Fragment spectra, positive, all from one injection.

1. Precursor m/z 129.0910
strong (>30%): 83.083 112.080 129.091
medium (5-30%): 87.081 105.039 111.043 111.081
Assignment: Ion formula C7H13O2+; adduct and structure open. A better scan would help confirm this. Elutes at 161 s.

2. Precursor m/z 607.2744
strong (>30%): 205.086 [C12H13O3+] 235.097 [C13H15O4+] 265.107 [C14H17O5+]
medium (5-30%): 155.066 167.070 [C9H11O3+] 168.073 173.062 174.059 181.048 [C9H9O4+] 187.074 190.063 191.069 [C11H11O3+] 197.081 [C10H13O4+] 203.067 206.086 217.086 [C13H13O3+] 219.104 236.100 247.096 [C14H15O4+] 266.111 279.097 307.156 [C17H23O5+] 309.167 315.086 [C17H15O6+] 323.142 [C24H19O+] 330.108 331.114 351.122 365.191 367.207 371.149 [C21H23O6+] 383.150 [C22H23O6+] 401.160 [C22H25O7+] 402.158 416.172 419.167 [C22H27O8+]
Assignment: C31H43O12+; most likely C31H42O12 as [M+H]+. No structure assigned. Elutes at 205 s.

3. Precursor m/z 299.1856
strong (>30%): 151.077 221.152 [C14H21O2+ (loss of C2H6O3)] 263.164 [C16H23O3+ (loss of 2 H2O)]
medium (5-30%): 95.086 [C7H11+] 98.098 99.045 [C5H7O2+] 109.068 121.102 [C9H13+] 123.043 127.078 133.109 149.095 [C10H13O+] 151.105 153.054 [C8H9O3+] 153.127 [C10H17O+] 165.092 169.081 171.108 182.119 185.029 191.101 195.130 214.087 217.049 222.153 239.240 243.170 253.188 264.168 265.184 268.133 270.107 280.164 281.174 [C16H25O4+ (loss of H2O)] 281.213 282.175
Assignment: C16H27O5+; most likely C16H26O5 as [M+H]+. No structure assigned. Elutes at 261 s.
Chance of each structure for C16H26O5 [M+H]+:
  CCCCCCC(O)C1CC(O)C2=C(O1)C(O)CCC2=O: 21%
  COC1=C(OC)C(O)C(CC=C(C)CCCO)C(C)C1=O: 7%
  something else: 72%

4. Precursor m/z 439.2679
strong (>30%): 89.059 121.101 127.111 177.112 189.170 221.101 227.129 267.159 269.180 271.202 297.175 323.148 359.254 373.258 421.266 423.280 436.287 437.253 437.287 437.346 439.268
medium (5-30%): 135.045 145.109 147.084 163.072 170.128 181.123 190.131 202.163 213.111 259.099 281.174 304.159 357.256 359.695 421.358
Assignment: Small ions: 121.101 C9H13+, 89.059 C4H9O2+. Elutes at 315 s.

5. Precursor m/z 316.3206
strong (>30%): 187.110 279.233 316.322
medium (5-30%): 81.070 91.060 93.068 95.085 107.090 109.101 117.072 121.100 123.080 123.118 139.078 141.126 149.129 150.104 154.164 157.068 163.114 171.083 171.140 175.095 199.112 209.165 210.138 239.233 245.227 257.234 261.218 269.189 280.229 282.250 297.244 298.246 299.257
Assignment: Small ions: 109.101 C8H13+, 81.070 C6H9+. Elutes at 360 s.

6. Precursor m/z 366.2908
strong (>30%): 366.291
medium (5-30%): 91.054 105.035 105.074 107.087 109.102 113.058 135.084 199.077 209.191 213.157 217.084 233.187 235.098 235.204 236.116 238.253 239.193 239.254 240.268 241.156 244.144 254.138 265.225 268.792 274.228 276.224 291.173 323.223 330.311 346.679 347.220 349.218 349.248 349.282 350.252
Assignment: Small ions: 109.102 C8H13+, 91.054 C7H7+. Elutes at 385 s.

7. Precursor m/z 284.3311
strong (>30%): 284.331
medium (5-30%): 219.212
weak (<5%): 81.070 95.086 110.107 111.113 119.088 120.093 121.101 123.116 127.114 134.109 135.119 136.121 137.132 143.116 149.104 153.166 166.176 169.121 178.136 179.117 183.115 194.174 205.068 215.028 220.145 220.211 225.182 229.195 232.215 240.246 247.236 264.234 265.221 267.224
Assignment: Small ions: 81.070 C6H9+. Elutes at 395 s.

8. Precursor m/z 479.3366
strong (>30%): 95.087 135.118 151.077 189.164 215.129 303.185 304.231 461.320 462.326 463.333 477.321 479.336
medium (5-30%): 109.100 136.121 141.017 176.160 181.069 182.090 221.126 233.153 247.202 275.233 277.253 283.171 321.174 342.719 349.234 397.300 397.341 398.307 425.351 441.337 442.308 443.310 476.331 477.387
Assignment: Ion formula probably C28H47O6+. Elutes at 434 s.

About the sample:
Listed for the study as a whole: Homo sapiens, environmental samples
Acquired on: maXis
Preparation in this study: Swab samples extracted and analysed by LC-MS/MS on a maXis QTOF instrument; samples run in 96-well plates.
This injection: material: house floor surface
Project: Amazon skin and environmental samples
Repository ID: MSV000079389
